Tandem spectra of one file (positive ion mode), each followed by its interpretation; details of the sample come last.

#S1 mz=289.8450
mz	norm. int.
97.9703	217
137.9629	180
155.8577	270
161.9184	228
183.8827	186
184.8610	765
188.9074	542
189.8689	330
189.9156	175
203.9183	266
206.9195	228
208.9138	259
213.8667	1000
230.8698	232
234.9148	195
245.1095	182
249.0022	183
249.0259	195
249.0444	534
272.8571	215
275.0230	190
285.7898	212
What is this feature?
Reads as inorganic or metal-containing ion. Observed at 527 s.

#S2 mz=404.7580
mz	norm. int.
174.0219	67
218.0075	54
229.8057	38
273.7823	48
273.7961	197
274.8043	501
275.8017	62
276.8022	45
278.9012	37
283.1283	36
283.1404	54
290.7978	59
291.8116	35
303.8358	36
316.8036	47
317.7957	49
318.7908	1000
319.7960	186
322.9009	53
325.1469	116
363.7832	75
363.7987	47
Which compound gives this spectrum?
Reads as inorganic or metal-containing ion. Observed at 527 s.

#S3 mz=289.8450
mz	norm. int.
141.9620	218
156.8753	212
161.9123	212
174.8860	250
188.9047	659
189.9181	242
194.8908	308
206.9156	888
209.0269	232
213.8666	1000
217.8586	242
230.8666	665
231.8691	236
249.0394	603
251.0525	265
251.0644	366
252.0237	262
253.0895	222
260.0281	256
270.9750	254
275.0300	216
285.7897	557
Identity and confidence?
Reads as inorganic or metal-containing ion. Observed at 527 s.

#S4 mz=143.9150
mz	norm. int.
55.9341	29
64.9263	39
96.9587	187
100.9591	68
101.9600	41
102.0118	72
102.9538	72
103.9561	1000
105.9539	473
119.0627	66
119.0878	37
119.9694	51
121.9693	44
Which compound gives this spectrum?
Reads as inorganic or metal-containing ion. Observed at 528 s.

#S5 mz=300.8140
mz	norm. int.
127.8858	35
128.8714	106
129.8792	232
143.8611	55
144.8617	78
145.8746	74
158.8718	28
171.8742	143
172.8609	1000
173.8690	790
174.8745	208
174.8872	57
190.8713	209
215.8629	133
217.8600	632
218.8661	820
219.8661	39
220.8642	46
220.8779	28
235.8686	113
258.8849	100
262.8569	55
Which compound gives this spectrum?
Reads as inorganic or metal-containing ion. Observed at 529 s.

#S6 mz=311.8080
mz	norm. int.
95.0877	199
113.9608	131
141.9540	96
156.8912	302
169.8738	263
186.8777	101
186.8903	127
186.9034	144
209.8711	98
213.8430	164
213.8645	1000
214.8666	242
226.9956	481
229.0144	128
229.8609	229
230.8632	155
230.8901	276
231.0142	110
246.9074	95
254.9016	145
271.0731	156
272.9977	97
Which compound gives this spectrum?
Reads as inorganic or metal-containing ion. Observed at 529 s.

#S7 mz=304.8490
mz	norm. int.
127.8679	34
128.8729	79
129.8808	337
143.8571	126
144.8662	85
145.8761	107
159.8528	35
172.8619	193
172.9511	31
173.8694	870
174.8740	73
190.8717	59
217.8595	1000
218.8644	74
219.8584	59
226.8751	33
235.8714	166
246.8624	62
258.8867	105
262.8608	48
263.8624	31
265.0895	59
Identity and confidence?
Reads as inorganic or metal-containing ion. Observed at 529 s.

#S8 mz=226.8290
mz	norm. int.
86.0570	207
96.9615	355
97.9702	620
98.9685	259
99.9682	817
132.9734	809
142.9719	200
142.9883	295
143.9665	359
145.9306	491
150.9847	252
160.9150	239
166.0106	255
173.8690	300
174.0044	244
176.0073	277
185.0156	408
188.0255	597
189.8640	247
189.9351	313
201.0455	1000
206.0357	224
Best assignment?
Reads as inorganic or metal-containing ion. Observed at 529 s.

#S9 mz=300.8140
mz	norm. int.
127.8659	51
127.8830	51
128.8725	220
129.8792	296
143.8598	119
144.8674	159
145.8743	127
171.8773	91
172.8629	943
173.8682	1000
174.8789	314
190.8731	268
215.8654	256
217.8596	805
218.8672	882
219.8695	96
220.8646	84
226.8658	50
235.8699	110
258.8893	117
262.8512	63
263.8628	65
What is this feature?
Reads as inorganic or metal-containing ion. Observed at 530 s.

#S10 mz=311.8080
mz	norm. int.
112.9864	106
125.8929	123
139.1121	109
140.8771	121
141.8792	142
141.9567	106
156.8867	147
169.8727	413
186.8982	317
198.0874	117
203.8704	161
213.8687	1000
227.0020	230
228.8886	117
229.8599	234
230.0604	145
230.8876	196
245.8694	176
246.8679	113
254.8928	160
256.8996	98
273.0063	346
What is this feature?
Reads as inorganic or metal-containing ion. Observed at 530 s.

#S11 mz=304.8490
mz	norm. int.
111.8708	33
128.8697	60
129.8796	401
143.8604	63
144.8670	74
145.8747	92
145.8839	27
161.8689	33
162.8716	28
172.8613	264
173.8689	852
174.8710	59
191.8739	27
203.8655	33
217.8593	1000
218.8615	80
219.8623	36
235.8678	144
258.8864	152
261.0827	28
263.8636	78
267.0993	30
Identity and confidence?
Reads as inorganic or metal-containing ion. Observed at 530 s.

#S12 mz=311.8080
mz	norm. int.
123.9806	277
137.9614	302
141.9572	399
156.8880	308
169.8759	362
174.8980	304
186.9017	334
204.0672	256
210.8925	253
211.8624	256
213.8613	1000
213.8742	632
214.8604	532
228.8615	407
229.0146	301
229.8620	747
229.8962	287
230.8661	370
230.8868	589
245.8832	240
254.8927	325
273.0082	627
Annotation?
Reads as inorganic or metal-containing ion. Observed at 531 s.

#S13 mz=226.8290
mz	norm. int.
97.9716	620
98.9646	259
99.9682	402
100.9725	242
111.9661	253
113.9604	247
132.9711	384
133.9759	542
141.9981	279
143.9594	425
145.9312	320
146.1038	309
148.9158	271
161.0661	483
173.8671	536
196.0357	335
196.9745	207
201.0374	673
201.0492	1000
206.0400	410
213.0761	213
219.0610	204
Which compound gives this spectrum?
Reads as inorganic or metal-containing ion. Observed at 531 s.

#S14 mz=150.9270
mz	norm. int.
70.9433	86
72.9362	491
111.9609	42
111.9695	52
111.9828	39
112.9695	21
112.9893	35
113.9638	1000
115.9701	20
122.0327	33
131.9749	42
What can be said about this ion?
Reads as inorganic or metal-containing ion. Observed at 532 s.

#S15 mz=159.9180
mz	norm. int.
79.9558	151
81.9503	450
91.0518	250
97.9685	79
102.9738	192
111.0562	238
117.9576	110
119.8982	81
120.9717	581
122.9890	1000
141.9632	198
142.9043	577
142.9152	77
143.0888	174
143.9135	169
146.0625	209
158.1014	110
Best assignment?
Reads as inorganic or metal-containing ion. Observed at 533 s.

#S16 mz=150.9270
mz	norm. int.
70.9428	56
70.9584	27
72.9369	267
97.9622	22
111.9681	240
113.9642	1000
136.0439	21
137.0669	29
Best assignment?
Reads as inorganic or metal-containing ion. Observed at 534 s.

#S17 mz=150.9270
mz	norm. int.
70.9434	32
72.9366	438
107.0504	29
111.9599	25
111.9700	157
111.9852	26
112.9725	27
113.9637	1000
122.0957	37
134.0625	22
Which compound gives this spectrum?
Reads as inorganic or metal-containing ion. Observed at 535 s.

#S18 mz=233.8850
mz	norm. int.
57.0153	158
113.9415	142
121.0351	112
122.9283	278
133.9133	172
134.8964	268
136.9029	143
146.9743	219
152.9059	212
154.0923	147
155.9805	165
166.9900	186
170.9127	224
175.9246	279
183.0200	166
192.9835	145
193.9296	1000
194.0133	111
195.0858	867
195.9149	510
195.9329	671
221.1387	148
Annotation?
Reads as inorganic or metal-containing ion. Observed at 535 s.

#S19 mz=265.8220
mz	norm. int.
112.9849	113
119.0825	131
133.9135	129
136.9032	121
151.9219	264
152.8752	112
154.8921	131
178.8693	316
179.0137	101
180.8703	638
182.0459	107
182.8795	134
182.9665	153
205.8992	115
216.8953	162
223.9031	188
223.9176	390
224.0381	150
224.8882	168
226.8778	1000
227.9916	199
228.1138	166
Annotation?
Reads as inorganic or metal-containing ion. Observed at 536 s.

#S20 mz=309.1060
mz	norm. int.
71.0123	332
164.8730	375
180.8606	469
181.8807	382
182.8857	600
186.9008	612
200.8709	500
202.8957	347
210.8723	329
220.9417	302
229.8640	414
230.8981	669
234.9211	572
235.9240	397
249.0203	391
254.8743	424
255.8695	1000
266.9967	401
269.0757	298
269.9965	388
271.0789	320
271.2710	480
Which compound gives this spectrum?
Small ions: 71.0123 C3H3O2+. Observed at 536 s.

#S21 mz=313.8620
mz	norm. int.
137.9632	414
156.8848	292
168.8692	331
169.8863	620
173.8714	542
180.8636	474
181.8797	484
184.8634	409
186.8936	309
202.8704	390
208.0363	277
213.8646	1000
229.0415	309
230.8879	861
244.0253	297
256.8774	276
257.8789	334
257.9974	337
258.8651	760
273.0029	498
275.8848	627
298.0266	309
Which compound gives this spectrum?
Reads as inorganic or metal-containing ion. Observed at 536 s.

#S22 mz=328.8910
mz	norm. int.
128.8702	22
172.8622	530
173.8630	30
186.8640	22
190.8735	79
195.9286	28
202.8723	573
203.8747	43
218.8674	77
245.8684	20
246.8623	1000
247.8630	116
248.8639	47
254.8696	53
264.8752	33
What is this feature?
Reads as inorganic or metal-containing ion. Observed at 536 s.

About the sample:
Species: Lecanicillium psalliotae
Mass spectrometer: Xevo TQ MS
Strain: H35
Medium: coffee
Study: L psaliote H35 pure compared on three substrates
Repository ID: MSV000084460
